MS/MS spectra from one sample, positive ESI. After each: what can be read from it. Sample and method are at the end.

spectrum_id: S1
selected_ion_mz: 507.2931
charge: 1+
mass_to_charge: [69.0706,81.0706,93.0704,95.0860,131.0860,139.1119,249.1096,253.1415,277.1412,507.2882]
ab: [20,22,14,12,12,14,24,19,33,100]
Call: Formula candidates: C26H44NaO8+, score 0.16. Small ions: 139.1119 C9H15O+, 131.0860 C10H11+, 95.0860 C7H11+, 93.0704 C7H9+, 81.0706 C6H9+, 69.0706 C5H9+. Observed at 4.6 min.

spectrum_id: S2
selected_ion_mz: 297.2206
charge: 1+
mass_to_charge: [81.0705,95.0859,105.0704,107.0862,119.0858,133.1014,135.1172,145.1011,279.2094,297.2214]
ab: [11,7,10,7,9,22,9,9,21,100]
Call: Best ion formula, uncertain: C21H29O+. Estimated probability 0.77. Observed at 4.6 min.
Annotated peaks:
  297.2214 = precursor
  145.1011 = C11H13+ (C10H16O lost)
  135.1172 = C10H15+ (C11H14O lost)
  133.1014 = C10H13+ (C11H16O lost)
  119.0858 = C9H11+ (C12H18O lost)
  107.0862 = C8H11+ (C13H18O lost)
  105.0704 = C8H9+ (C13H20O lost)
  95.0859 = C7H11+
  81.0705 = C6H9+
Possible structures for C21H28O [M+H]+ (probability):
  0.11 C#CC1(O)CCC2C3CC=C4C=CCCC4C3CCC21CC
  0.89 not listed

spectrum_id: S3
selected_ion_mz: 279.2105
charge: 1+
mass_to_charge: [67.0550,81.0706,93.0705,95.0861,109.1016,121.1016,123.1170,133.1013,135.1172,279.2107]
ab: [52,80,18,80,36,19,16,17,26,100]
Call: Best ion formula, uncertain: C21H27+. This ion alone may not settle the call. Estimated probability 0.73. Observed at 4.6 min.
Annotated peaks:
  279.2107 = precursor
  135.1172 = C10H15+ (C11H12 lost)
  133.1013 = C10H13+ (C11H14 lost)
  123.1170 = C9H15+ (C12H12 lost)
  121.1016 = C9H13+ (C12H14 lost)
  109.1016 = C8H13+ (C13H14 lost)
  95.0861 = C7H11+ (C14H16 lost)
  93.0705 = C7H9+ (C14H18 lost)
  81.0706 = C6H9+ (C15H18 lost)
  67.0550 = C5H7+

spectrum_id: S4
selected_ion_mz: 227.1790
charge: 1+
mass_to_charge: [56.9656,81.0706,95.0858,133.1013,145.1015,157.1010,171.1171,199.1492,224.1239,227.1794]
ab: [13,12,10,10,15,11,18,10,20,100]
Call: Composition C17H23+; not identified further. Estimated probability 1.00. Observed at 4.7 min.
Annotated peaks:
  227.1794 = precursor
  199.1492 = C15H19+ (C2H4 lost)
  171.1171 = C13H15+ (C4H8 lost)
  157.1010 = C12H13+ (C5H10 lost)
  145.1015 = C11H13+ (C6H10 lost)
  133.1013 = C10H13+ (C7H10 lost)
  95.0858 = C7H11+ (C10H12 lost)
  81.0706 = C6H9+ (C11H14 lost)

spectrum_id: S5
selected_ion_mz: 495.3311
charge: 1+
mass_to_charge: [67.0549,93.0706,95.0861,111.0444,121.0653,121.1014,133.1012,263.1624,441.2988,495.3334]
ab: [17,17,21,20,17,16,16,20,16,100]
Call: Best ion formula, uncertain: C28H47O7+. Estimated probability 0.79. Observed at 4.7 min.
Annotated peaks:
  495.3334 = precursor
  133.1012 = C10H13+
  121.1014 = C9H13+
  121.0653 = C8H9O+
  111.0444 = C6H7O2+
  95.0861 = C7H11+
  93.0706 = C7H9+
  67.0549 = C5H7+

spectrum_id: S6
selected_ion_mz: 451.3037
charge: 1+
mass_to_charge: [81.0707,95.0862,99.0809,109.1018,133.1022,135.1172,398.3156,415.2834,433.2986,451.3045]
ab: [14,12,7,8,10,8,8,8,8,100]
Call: Neutral losses: 2 H2O to 415.2834. Small ions: 135.1172 C10H15+, 133.1022 C10H13+, 109.1018 C8H13+, 99.0809 C6H11O+, 95.0862 C7H11+, 81.0707 C6H9+. Observed at 4.7 min.

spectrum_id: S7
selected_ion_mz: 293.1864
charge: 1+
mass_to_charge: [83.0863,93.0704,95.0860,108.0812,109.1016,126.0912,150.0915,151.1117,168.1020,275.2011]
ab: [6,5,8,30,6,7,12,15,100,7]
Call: Composition C16H25N2O3+; not identified further. A better scan would help confirm this. Estimated probability 0.95. Observed at 4.8 min.
Annotated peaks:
  168.1020 = C9H14NO2+ (C7H11NO lost)
  151.1117 = C10H15O+ (C6H10N2O2 lost)
  150.0915 = C9H12NO+ (C7H13NO2 lost)
  126.0912 = C7H12NO+ (C9H13NO2 lost)
  109.1016 = C8H13+ (C8H12N2O3 lost)
  108.0812 = C7H10N+ (C9H15NO3 lost)
  95.0860 = C7H11+ (C9H14N2O3 lost)
  93.0704 = C7H9+
  83.0863 = C6H11+

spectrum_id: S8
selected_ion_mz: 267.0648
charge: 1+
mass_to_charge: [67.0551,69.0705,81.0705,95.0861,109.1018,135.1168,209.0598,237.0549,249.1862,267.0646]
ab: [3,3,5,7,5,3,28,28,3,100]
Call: Likely formula C16H10O4 ([M+H]+, ion C16H11O4+). Estimated probability 0.77. Observed at 4.8 min.
Annotated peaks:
  267.0646 = precursor
  237.0549 = C15H9O3+ (CH2O lost)
  209.0598 = C14H9O2+ (C2H2O2 lost)

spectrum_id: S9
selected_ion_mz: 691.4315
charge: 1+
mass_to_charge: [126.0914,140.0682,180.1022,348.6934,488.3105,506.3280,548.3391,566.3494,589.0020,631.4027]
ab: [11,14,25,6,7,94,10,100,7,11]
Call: Not annotated. Observed at 4.8 min.

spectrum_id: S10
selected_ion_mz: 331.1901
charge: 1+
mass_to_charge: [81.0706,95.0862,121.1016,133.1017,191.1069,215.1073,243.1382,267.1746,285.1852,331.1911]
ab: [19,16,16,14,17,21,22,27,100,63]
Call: [M+H]+ of C20H26O4; a weak lead is Carnosol, CC(C)c1cc2c(c(O)c1O)C13CCCC(C)(C)C1CC2OC3=O or something close to it. Estimated probability 0.56. Observed at 5.0 min.
Annotated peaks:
  331.1911 = precursor
  285.1852 = C19H25O2+ (CH2O2 lost)
  267.1746 = C19H23O+ (CH2O2 + H2O lost)
  243.1382 = C16H19O2+ (C4H8O2 lost)
  215.1073 = C14H15O2+ (C6H12O2 lost)
  191.1069 = C12H15O2+ (C8H12O2 lost)
  133.1017 = C10H13+ (C10H14O4 lost)
  121.1016 = C9H13+
  95.0862 = C7H11+
  81.0706 = C6H9+
Possible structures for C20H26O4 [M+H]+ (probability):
  0.33 Carnosol, CC(C)c1cc2c(c(O)c1O)C13CCCC(C)(C)C1CC2OC3=O
  0.15 CC(C)c1cc(O)c2c(c1O)C1CC3C(C)(C)CCCC23C(=O)O1
  0.06 CC(C)c1cc2c(c(O)c1O)C1(C(=O)O)CCCC3(C)CC31CC2
  0.05 CC(C)c1cc2c(c(O)c1O)C1C3CCC(C)(C)C1CC2OC3=O
  0.03 CC(C)C1=CC(=O)C2=C(CCC3C(C)(C)CCCC23C(=O)O)C1=O
  0.38 not listed

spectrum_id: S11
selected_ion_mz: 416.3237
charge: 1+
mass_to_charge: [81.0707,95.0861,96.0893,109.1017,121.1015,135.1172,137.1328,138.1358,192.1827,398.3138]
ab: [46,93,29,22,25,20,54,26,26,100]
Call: Best ion formula, uncertain: C27H43O3+. What was isolated is the M+1 isotope of that ion. Estimated probability 0.76. Observed at 5.0 min.

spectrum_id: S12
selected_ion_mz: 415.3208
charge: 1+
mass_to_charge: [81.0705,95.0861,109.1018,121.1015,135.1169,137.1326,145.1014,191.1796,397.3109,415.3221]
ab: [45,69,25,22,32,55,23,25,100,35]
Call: [M+H-2H2O]+ of C27H46O5; probably trihydroxycholestanoic acid, CC(CCCC(C)C1CCC2C3C(O)CC4CC(O)CCC4(C)C3CC(O)C12C)C(=O)O or a near isomer. Class: Steroids and steroid derivatives. Estimated probability 0.77. Observed at 5.0 min.
Annotated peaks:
  415.3221 = precursor
  397.3109 = C27H41O2+ (H2O lost)
  191.1796 = C14H23+
  145.1014 = C11H13+
  137.1326 = C10H17+
  135.1169 = C10H15+
  121.1015 = C9H13+
  109.1018 = C8H13+
  95.0861 = C7H11+
  81.0705 = C6H9+
Possible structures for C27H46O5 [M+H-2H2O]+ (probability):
  0.19 trihydroxycholestanoic acid, CC(CCCC(C)C1CCC2C3C(O)CC4CC(O)CCC4(C)C3CC(O)C12C)C(=O)O
  0.06 CC(CCCC(C)C1CC(O)C2C3C(O)CC4CC(O)CCC4(C)C3CCC12C)C(=O)O
  0.04 CCC1C(O)C2C(CC(O)C3(C)C(C(C)CC(C)C(=O)O)CCC23)C2(C)CCC(O)CC12
  0.71 not listed

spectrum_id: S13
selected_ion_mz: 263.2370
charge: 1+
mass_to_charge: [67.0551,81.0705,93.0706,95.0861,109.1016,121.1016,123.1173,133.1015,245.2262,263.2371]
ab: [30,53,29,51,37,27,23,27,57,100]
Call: Composition C18H31O+; not identified further. Estimated probability 1.00. Observed at 5.0 min.
Annotated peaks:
  263.2371 = precursor
  245.2262 = C18H29+ (H2O lost)
  133.1015 = C10H13+ (C8H18O lost)
  123.1173 = C9H15+ (C9H16O lost)
  121.1016 = C9H13+ (C9H18O lost)
  109.1016 = C8H13+ (C10H18O lost)
  95.0861 = C7H11+ (C11H20O lost)
  93.0706 = C7H9+ (C11H22O lost)
  81.0705 = C6H9+ (C12H22O lost)
  67.0551 = C5H7+ (C13H24O lost)

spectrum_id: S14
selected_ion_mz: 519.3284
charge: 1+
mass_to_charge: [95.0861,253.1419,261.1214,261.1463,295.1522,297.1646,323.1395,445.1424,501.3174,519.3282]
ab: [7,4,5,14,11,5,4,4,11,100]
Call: Best ion formula, uncertain: C28H48NaO7+. Estimated probability 0.53. Observed at 5.1 min.
Annotated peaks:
  519.3282 = precursor
  295.1522 = C14H24NaO5+
  261.1463 = C14H22NaO3+
  253.1419 = C12H22NaO4+
  95.0861 = C7H11+

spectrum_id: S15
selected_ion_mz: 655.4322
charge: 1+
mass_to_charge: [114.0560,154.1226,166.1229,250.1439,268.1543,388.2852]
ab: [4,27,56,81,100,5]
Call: Formula candidates: C38H59N2O7+, score 0.26. Small ions: 166.1229 C10H16NO+. Observed at 5.1 min.

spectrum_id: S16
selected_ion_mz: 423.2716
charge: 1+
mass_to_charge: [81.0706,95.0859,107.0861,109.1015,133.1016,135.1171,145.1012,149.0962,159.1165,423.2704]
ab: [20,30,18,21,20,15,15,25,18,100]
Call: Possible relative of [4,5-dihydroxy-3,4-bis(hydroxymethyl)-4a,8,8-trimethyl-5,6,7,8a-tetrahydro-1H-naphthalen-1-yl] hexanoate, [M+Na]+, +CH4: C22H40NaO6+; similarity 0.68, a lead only. Formula candidates: C22H40NaO6+, score 0.18. Small ions: 159.1165 C12H15+, 145.1012 C11H13+, 135.1171 C10H15+, 133.1016 C10H13+, 109.1015 C8H13+, 107.0861 C8H11+, 95.0859 C7H11+, 81.0706 C6H9+. Observed at 5.1 min.

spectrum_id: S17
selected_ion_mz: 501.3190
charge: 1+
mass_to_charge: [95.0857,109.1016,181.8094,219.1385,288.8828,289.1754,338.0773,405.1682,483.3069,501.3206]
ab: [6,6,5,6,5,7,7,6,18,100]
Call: Best ion formula, uncertain: C28H46NaO6+. This ion alone may not settle the call. Estimated probability 0.60. Observed at 5.1 min.
Annotated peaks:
  501.3206 = precursor
  483.3069 = C28H44NaO5+ (H2O lost)
  219.1385 = C14H19O2+
  109.1016 = C8H13+
  95.0857 = C7H11+

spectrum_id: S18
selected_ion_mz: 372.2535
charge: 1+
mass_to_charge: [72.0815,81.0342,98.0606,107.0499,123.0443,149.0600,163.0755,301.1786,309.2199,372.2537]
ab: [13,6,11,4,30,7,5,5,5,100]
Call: Likely formula C23H33NO3 ([M+H]+, ion C23H34NO3+). Class: Phenols. Estimated probability 0.86. Observed at 5.1 min.
Annotated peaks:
  372.2537 = precursor
  163.0755 = C10H11O2+
  149.0600 = C9H9O2+
  123.0443 = C7H7O2+
  107.0499 = C7H7O+
  98.0606 = C5H8NO+
  81.0342 = C5H5O+
  72.0815 = C4H10N+
Possible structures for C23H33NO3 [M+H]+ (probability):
  0.17 O=C(C=CC=CCCCCCCCCc1ccc(O)c(O)c1)N1CCCC1 (in silico)
  0.83 not listed

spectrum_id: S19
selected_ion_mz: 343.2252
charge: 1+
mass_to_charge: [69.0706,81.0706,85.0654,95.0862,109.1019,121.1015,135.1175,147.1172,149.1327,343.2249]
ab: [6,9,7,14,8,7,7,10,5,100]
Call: Best ion formula, uncertain: C20H32NaO3+. Estimated probability 0.53. Observed at 5.2 min.
Annotated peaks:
  343.2249 = precursor
  149.1327 = C11H17+ (C9H15NaO3 lost)
  147.1172 = C11H15+ (C9H17NaO3 lost)
  135.1175 = C10H15+
  121.1015 = C9H13+
  109.1019 = C8H13+
  95.0862 = C7H11+
  85.0654 = C5H9O+
  81.0706 = C6H9+
  69.0706 = C5H9+

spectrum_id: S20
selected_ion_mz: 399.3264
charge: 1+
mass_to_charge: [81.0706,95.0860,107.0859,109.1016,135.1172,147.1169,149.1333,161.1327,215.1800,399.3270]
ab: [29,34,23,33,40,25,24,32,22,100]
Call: Small ions: 161.1327 C12H17+, 149.1333 C11H17+, 147.1169 C11H15+, 135.1172 C10H15+, 109.1016 C8H13+, 107.0859 C8H11+, 95.0860 C7H11+, 81.0706 C6H9+. Observed at 5.2 min.

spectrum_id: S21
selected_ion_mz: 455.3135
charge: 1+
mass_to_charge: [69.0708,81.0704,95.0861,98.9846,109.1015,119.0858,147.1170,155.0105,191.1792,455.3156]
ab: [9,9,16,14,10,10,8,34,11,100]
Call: Small ions: 147.1170 C11H15+, 119.0858 C9H11+, 109.1015 C8H13+, 95.0861 C7H11+, 81.0704 C6H9+, 69.0708 C5H9+. Observed at 5.2 min.

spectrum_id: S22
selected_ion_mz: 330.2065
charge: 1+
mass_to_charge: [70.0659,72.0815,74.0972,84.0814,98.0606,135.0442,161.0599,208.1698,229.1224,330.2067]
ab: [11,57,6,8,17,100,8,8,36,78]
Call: Tentatively Piperamide-C9:1, O=C(CCCCCCC=Cc1ccc2c(c1)OCO2)N1CCCC1 (C20H27NO3, [M+H]+). Estimated probability 0.66. Observed at 5.2 min.
Annotated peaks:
  330.2067 = precursor
  229.1224 = C15H17O2+ (C5H11NO lost)
  208.1698 = C13H22NO+ (C7H6O2 lost)
  161.0599 = C10H9O2+ (C10H19NO lost)
  135.0442 = C8H7O2+ (C12H21NO lost)
  98.0606 = C5H8NO+
  84.0814 = C5H10N+
  74.0972 = C4H12N+
  72.0815 = C4H10N+
  70.0659 = C4H8N+
Possible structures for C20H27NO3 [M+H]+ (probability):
  0.66 Piperamide-C9:1, O=C(CCCCCCC=Cc1ccc2c(c1)OCO2)N1CCCC1
  0.34 not listed

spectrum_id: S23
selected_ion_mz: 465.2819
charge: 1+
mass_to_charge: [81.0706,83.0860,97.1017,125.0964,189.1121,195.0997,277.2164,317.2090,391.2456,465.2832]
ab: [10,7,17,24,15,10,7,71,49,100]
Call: Small ions: 125.0964 C8H13O+, 97.1017 C7H13+, 83.0860 C6H11+, 81.0706 C6H9+. Observed at 5.3 min.

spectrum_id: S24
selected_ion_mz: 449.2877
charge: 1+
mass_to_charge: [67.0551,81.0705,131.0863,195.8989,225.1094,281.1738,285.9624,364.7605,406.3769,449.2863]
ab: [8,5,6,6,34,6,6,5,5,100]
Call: Formula candidates: C24H42NaO6+, score 0.23. Small ions: 131.0863 C10H11+, 81.0705 C6H9+, 67.0551 C5H7+. Observed at 5.3 min.

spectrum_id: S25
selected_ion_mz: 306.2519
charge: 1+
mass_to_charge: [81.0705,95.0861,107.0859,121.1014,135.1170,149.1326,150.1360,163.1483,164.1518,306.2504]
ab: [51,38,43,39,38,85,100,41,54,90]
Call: Small ions: 95.0861 C7H11+, 81.0705 C6H9+. Observed at 5.3 min.

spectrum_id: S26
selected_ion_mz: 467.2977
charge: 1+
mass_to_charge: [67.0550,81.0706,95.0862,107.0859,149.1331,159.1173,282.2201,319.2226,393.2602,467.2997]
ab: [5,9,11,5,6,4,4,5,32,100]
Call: Formula candidates: C24H44NaO7+, score 0.34. Small ions: 159.1173 C12H15+, 149.1331 C11H17+, 107.0859 C8H11+, 95.0862 C7H11+, 81.0706 C6H9+, 67.0550 C5H7+. Observed at 5.4 min.

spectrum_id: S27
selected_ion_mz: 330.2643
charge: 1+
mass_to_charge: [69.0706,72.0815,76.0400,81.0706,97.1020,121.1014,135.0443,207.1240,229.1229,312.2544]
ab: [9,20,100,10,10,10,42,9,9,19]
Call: [M+H]+ of C18H35NO4; a weak lead is 3-hydroxyhexadecanoyl glycine, CCCCCCCCCCCCCC(O)CC(=O)NCC(=O)O or something close to it. Class: Carboxylic acids and derivatives. Estimated probability 0.59. Observed at 5.4 min.
Annotated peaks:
  312.2544 = C18H34NO3+ (H2O lost)
  135.0443 = C8H7O2+ (C10H29NO2 lost)
  121.1014 = C9H13+
  97.1020 = C7H13+
  81.0706 = C6H9+
  76.0400 = C2H6NO2+
  72.0815 = C4H10N+
  69.0706 = C5H9+
Possible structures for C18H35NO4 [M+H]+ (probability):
  0.59 3-hydroxyhexadecanoyl glycine, CCCCCCCCCCCCCC(O)CC(=O)NCC(=O)O
  0.03 CCCCCCCCCC(O)CCCCCC(=O)NCC(=O)O (in silico)
  0.38 not listed

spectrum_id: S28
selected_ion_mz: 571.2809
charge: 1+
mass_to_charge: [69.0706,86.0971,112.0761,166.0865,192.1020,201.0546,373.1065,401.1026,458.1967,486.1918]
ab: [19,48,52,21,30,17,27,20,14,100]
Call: [M+H]+ of C34H38N2O6; a weak lead is O=C(C=CC1C(C(=O)N2CCCCC2)C(C=Cc2ccc3c(c2)OCO3)C1c1ccc2c(c1)OCO2)N1CCCCC1 or something close to it. Estimated probability 0.52. Observed at 5.4 min.
Annotated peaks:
  486.1918 = C29H28NO6+ (C5H11N lost)
  458.1967 = C28H28NO5+ (C6H11NO lost)
  401.1026 = C24H17O6+ (C10H22N2 lost)
  373.1065 = C23H17O5+ (C11H22N2O lost)
  201.0546 = C12H9O3+
  192.1020 = C11H14NO2+
  166.0865 = C9H12NO2+
  112.0761 = C6H10NO+
  86.0971 = C5H12N+
  69.0706 = C5H9+
Possible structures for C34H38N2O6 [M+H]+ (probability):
  0.14 O=C(C1C=CC(c2ccc3c(c2)OCO3)C(C=Cc2ccc3c(c2)OCO3)C1C(=O)N1CCCCC1)N1CCCCC1
  0.05 O=C(C1C=CC(c2ccc3c(c2)OCO3)C(C(=O)N2CCCCC2)C1C=Cc1ccc2c(c1)OCO2)N1CCCCC1
  0.03 O=C(C=CC1C(C(=O)N2CCCCC2)C(C=Cc2ccc3c(c2)OCO3)C1c1ccc2c(c1)OCO2)N1CCCCC1
  0.03 O=C(C=CC1C(C(=O)N2CCCCC2)C=CC(c2ccc3c(c2)OCO3)C1c1ccc2c(c1)OCO2)N1CCCCC1
  0.75 not listed

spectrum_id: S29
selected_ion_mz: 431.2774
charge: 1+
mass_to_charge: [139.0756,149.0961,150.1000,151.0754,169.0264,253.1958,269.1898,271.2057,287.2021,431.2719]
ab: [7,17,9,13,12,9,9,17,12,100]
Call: Not annotated. Observed at 5.6 min.

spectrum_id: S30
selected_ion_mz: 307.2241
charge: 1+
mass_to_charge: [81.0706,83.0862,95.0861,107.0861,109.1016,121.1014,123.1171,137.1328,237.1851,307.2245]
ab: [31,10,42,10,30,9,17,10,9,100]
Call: Small ions: 137.1328 C10H17+, 123.1171 C9H15+, 109.1016 C8H13+, 107.0861 C8H11+, 95.0861 C7H11+, 83.0862 C6H11+, 81.0706 C6H9+. Observed at 5.7 min.

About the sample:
Source: Homo sapiens
Mass spectrometer: Q Exactive
Sample: time: visit T1; extract: methanol-water (1:1); material: feces; treatment: anti-inflammatory diet; clinical group: rheumatoid arthritis; method: C18 reverse phase, ESI positive, Q Exactive
Dataset: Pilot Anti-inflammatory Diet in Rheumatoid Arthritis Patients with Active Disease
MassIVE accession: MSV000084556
